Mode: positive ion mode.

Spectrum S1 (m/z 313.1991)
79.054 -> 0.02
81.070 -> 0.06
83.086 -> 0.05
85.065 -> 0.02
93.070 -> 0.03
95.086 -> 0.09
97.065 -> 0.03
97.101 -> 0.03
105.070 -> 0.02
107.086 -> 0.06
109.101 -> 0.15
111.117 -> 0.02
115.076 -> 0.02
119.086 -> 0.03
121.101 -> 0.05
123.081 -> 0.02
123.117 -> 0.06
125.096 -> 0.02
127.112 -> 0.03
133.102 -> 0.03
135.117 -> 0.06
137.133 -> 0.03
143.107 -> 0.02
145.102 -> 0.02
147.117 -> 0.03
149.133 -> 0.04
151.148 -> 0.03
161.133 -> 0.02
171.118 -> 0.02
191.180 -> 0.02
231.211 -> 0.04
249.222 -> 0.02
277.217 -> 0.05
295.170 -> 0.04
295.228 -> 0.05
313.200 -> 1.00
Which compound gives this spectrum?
By mass alone: 123.117 C9H15+, 109.101 C8H13+, 95.086 C7H11+. Tentative formulas, best first: C15H30NaO5+ (81% of fragment height). Elutes at 9.7 min.

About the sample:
Source given for the study: environmental samples
Mass spectrometer: Q Exactive
Material: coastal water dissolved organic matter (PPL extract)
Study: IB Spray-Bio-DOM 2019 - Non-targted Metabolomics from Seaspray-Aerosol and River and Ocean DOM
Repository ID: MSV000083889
